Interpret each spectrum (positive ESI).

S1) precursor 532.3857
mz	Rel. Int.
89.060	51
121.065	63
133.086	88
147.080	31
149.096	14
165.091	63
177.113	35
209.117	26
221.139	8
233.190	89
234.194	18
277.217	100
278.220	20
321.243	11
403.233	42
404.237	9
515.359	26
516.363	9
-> Composition C28H54NO8+; not identified further. Elutes at 6.7 min.

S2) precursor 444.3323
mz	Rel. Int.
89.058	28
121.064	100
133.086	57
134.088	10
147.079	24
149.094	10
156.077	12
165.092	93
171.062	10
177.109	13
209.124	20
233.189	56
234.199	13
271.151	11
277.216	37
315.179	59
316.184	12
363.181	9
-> [M+NH4]+ of C24H42O6, probably CC(C)(C)CC(C)(C)c1ccc(OCCOCCOCCOCCOCCO)cc1. Likely class: Benzene and substituted derivatives. This scan alone may not settle the call. Estimated probability 0.72. Elutes at 6.8 min.
Peak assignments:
  121.064: C8H9O+
  147.079: C10H11O+
  233.189: C16H25O+
  315.179: C16H27O6+
Ranked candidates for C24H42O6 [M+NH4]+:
  0.72 CC(C)(C)CC(C)(C)c1ccc(OCCOCCOCCOCCOCCO)cc1
  0.28 other

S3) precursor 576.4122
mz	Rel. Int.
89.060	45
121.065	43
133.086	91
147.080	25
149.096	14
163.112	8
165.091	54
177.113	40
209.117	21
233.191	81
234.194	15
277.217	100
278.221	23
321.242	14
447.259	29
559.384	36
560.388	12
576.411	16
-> Composition C30H58NO9+; not identified further. Likely class: Benzene and substituted derivatives. Estimated probability 1.00. Elutes at 6.7 min.
Peak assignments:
  89.060: C4H9O2+
  121.065: C8H9O+
  133.086: C6H13O3+
  147.080: C10H11O+
  149.096: C10H13O+
  163.112: C11H15O+
  165.091: C10H13O2+
  209.117: C12H17O3+
  447.259: C22H39O9+
  576.411: C30H58NO9+ (precursor)

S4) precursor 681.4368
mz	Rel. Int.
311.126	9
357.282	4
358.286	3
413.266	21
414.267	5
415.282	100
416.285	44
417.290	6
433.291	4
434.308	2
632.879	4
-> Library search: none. Formula: undetermined. Elutes at 6.0 min.

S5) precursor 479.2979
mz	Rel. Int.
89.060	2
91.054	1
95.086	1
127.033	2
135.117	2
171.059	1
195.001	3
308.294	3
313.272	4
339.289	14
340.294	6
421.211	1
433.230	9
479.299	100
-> Tentative composition C25H44NaO7+. Another ion of the same compound would help confirm this. Elutes at 6.4 min.

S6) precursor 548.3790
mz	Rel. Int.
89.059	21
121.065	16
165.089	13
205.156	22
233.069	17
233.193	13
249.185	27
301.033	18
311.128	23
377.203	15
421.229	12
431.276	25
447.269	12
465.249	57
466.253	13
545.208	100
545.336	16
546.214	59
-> Composition C28H54NO9+; not identified further. This scan alone may not settle the call. Much of the strong signal is not assigned to this ion. Elutes at 6.1 min.

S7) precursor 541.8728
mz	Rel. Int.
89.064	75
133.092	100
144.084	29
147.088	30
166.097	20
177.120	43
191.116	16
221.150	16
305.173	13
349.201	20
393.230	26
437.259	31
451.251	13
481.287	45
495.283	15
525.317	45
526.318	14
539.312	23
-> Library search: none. Formula: undetermined. By mass alone: 166.097 C8H12N3O+. Elutes at 6.2 min.

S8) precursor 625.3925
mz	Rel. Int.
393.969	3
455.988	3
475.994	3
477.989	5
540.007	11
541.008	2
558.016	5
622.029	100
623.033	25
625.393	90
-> Composition C32H58NaO10+; not identified further. Another ion of the same compound would help confirm this. Much of the strong signal is not assigned to this ion. Elutes at 6.8 min.

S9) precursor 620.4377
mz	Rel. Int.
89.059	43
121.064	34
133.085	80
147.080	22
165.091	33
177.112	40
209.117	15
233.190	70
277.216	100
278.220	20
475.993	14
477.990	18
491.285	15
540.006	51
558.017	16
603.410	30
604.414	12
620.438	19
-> Tentatively Igepal CA, CC(C)(C)CC(C)(C)c1ccc(OCCOCCOCCOCCOCCOCCOCCOCCOCCO)cc1 (C32H58O10, [M+NH4]+). Likely class: Benzene and substituted derivatives. Estimated probability 0.51. Elutes at 6.7 min.
Peak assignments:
  89.059: C4H9O2+
  121.064: C8H9O+
  133.085: C6H13O3+
  147.080: C10H11O+
  165.091: C10H13O2+
  177.112: C8H17O4+
  209.117: C12H17O3+
  233.190: C16H25O+
  277.216: C18H29O2+
  491.285: C24H43O10+
  603.410: C32H59O10+
  620.438: C32H62NO10+ (precursor)
Ranked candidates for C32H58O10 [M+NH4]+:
  0.51 Igepal CA, CC(C)(C)CC(C)(C)c1ccc(OCCOCCOCCOCCOCCOCCOCCOCCOCCO)cc1
  0.13 CCCCCCCCc1ccc(OCCOCCOCCOCCOCCOCCOCCOCCOCCO)cc1
  0.04 CC(C)CCCCCc1ccc(OCCOCCOCCOCCOCCOCCOCCOCCOCCO)cc1
  0.32 other

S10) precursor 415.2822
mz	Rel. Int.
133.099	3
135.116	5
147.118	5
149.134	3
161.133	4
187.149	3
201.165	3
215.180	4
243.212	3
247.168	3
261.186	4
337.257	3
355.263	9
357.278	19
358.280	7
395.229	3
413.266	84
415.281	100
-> Composition C24H40NaO4+; not identified further. Elutes at 5.9 min.

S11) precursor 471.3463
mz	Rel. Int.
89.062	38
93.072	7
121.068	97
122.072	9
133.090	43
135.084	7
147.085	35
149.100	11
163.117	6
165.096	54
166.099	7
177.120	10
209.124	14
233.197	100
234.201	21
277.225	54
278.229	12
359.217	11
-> Composition C30H47O4+; not identified further. This scan alone may not settle the call. Much of the strong signal is not assigned to this ion. Elutes at 6.6 min.

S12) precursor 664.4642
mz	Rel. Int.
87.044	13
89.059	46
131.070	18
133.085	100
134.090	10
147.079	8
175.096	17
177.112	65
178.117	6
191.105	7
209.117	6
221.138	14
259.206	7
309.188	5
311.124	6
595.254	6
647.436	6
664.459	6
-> Tentative composition C34H66NO11+. Estimated probability 0.69. Elutes at 6.1 min.
Peak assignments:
  87.044: C4H7O2+
  89.059: C4H9O2+
  131.070: C6H11O3+
  133.085: C6H13O3+
  147.079: C10H11O+
  175.096: C8H15O4+
  177.112: C8H17O4+
  209.117: C12H17O3+
  221.138: C10H21O5+
  647.436: C34H63O11+
  664.459: C34H66NO11+ (precursor)
Ranked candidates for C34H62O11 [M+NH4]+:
  0.35 Oxtoxynol-10, CC(C)(C)CC(C)(C)c1ccc(OCCOCCOCCOCCOCCOCCOCCOCCOCCOCCO)cc1
  0.08 CCCCCCCCc1ccc(OCCOCCOCCOCCOCCOCCOCCOCCOCCOCCO)cc1
  0.06 CCCCCCCCc1ccccc1OCCOCCOCCOCCOCCOCCOCCOCCOCCOCCO
  0.06 CC(C)(C)c1ccc(OCCOCCOCCOCCOCCOCCOCCOCCOCCOCCO)c(C(C)(C)C)c1
  0.05 CCCCCC(C)(C)c1ccc(OCCOCCOCCOCCOCCOCCOCCOCCOCCOCCO)cc1
  0.40 other

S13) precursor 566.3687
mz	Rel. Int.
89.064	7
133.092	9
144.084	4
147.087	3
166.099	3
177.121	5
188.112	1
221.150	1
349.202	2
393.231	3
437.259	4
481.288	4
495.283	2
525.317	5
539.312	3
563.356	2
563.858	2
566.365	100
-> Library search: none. Formula: undetermined. Elutes at 6.2 min.

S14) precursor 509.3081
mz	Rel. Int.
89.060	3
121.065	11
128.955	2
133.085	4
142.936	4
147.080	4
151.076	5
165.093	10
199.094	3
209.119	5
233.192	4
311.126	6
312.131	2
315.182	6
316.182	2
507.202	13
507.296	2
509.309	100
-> Tentative composition C26H46NaO8+. Another ion of the same compound would help confirm this. Elutes at 6.1 min.

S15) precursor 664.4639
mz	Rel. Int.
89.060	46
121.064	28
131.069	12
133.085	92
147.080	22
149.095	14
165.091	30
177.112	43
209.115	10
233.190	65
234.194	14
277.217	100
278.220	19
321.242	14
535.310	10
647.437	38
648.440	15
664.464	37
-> Ion C34H66NO11+, likely [M+NH4]+ of C34H62O11; structure open. Estimated probability 0.95. Elutes at 6.8 min.
Peak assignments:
  89.060: C4H9O2+
  121.064: C8H9O+
  131.069: C6H11O3+
  133.085: C6H13O3+
  147.080: C10H11O+
  149.095: C10H13O+
  165.091: C10H13O2+
  177.112: C8H17O4+
  233.190: C16H25O+
  321.242: C20H33O3+
  535.310: C26H47O11+
  647.437: C34H63O11+
  664.464: C34H66NO11+ (precursor)
Ranked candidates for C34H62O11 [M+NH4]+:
  0.47 Oxtoxynol-10, CC(C)(C)CC(C)(C)c1ccc(OCCOCCOCCOCCOCCOCCOCCOCCOCCOCCO)cc1
  0.09 CCCCCCCCc1ccc(OCCOCCOCCOCCOCCOCCOCCOCCOCCOCCO)cc1
  0.03 CCCCCC(C)(C)c1ccc(OCCOCCOCCOCCOCCOCCOCCOCCOCCOCCO)cc1
  0.41 other

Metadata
Organism: Homo sapiens
Acquired on: maXis
Preparation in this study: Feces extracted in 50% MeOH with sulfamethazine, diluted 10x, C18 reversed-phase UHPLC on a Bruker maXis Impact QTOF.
Run details: material: feces; clinical group: HIV infection with opioid and methamphetamine addiction; treatment: with buffer; extract: 50% methanol; method: C18 RP-UHPLC, Bruker maXis Impact
Dataset: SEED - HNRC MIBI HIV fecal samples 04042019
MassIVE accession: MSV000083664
